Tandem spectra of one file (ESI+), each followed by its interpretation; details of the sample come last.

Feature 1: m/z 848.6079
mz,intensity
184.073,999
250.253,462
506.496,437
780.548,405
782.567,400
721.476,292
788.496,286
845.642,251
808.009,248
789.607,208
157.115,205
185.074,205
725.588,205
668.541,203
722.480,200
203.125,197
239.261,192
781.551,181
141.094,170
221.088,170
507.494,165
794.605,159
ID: Mass differences fit C5H8 to 780.548, C6H12O6 to 668.541. It comes off at 584 s.

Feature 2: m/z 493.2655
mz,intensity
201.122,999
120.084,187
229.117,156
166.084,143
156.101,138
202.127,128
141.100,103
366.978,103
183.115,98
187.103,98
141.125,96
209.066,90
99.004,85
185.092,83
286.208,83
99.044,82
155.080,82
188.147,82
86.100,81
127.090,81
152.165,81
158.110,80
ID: Ion C24H37N4O7+, likely [M+H]+ of C24H36N4O7; structure open. (p = 0.75). It comes off at 216 s.
Possible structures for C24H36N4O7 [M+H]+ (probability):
- CC(C)C(NC(=O)C(N)CCC(=O)O)C(=O)NC(C(=O)NC(Cc1ccccc1)C(=O)O)C(C)C (in silico) (0.08)
- Asp-Leu-Phe-Val, CC(C)CC(NC(=O)C(N)CC(=O)O)C(=O)NC(Cc1ccccc1)C(=O)NC(C(=O)O)C(C)C (0.07)
- CCC(C)C(NC(=O)C(N)CC(=O)O)C(=O)NC(C(=O)NC(Cc1ccccc1)C(=O)O)C(C)C (in silico) (0.03)
- not listed (0.82)
Peak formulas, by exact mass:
- m/z 229.117 C10H17N2O4+
- m/z 201.122 C9H17N2O3+
- m/z 185.092 C8H13N2O3+
- m/z 183.115 C14H15+
- m/z 156.101 C8H14NO2+
- m/z 155.080 C7H11N2O2+
- m/z 141.100 C7H13N2O+
- m/z 99.044 C5H7O2+

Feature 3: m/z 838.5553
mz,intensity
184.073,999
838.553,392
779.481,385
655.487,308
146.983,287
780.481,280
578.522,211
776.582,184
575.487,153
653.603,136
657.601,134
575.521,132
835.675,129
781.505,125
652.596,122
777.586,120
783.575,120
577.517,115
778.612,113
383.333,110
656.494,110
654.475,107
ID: Tentative composition C46H81NO10P+. (p = 0.65). It comes off at 524 s.
Peak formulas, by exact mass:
- m/z 838.553 C46H81NO10P+ precursor
- m/z 781.505 C43H74O10P+ (loss of C3H7N)
- m/z 780.481 C42H71NO10P+ (loss of C4H10)
- m/z 779.481 C43H72O10P+ (loss of C3H9N)
- m/z 578.522 C33H73NO4P+
- m/z 577.517 C37H69O4+
- m/z 575.487 C33H67O7+
- m/z 383.333 C27H43O+
- m/z 146.983 C4H4O4P+

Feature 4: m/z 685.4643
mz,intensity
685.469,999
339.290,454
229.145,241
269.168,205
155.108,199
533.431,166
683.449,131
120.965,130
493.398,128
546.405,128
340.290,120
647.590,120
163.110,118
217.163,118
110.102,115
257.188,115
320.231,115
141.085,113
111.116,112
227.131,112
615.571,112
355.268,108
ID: Small ions: 111.116 C8H15+. It comes off at 554 s.

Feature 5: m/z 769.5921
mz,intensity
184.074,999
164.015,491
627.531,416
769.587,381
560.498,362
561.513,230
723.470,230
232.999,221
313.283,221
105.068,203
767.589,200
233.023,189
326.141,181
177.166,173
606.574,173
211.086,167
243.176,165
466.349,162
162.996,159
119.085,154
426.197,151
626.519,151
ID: Small ions: 119.085 C9H11+. It comes off at 733 s.

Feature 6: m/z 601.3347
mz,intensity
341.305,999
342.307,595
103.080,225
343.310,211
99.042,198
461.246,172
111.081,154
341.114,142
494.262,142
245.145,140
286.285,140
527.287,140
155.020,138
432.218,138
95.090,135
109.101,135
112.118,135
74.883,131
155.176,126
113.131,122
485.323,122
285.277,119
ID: A weak lead: LPI 18:0, C27H53O12P, [M+H]+. It comes off at 402 s.

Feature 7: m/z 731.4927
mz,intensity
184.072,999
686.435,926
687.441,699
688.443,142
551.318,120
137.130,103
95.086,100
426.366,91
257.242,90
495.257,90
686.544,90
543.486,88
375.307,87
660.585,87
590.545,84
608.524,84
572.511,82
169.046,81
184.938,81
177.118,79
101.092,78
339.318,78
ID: Mass differences fit C2H7N to 686.435. Small ions: 95.086 C7H11+. It comes off at 764 s.

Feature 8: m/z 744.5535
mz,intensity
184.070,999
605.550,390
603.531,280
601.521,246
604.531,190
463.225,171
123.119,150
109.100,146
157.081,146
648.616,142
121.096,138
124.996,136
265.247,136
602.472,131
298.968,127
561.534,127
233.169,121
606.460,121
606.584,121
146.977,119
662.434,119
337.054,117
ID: Tentative composition C41H79NO8P+. This scan alone may not settle the call. It comes off at 725 s.

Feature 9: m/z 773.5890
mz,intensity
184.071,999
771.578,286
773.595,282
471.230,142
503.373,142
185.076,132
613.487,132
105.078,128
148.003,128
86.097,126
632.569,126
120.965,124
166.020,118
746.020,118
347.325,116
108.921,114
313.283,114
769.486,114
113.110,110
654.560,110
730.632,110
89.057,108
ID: Mass differences fit C2H8NO4P to 632.569. Small ions: 86.097 C5H12N+. It comes off at 752 s.

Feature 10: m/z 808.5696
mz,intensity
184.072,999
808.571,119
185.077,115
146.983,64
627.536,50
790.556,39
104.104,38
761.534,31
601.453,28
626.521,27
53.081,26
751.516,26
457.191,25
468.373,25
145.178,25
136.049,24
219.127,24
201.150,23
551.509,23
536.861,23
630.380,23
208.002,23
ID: Ion C42H83NO11P+, likely [M+H]+ of C42H82NO11P; structure open. (p = 0.83). It comes off at 448 s.
Possible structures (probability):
- CCCCCCCCCCCCCCCC(=O)OCC(COP(=O)([O-])OCC[N+](C)(C)C)OC(=O)CCCCCCCC1OOC(CCCCCCCC)O1 as [M+H]+ (0.40)
- CCCCCCCCCCCCCCCC(=O)OCC(COP(=O)(O)OCC[N+](C)(C)C)OC(=O)CCCCCCCC1OOOC1CCCCCCCC as [M]+ (0.09)
- not listed (0.51)
Peak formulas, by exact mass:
- m/z 808.571 C42H83NO11P+ precursor
- m/z 627.536 C41H71O4+ (loss of CH12NO7P)
- m/z 146.983 C4H4O4P+

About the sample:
Study organism: Homo sapiens
Instrument: maXis
Preparation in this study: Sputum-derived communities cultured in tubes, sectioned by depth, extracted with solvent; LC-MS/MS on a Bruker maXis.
Treatment: tobramycin
Material: sputum culture section
Dataset: 3D WinCF Tubes
Tags: cystic fibrosis
MassIVE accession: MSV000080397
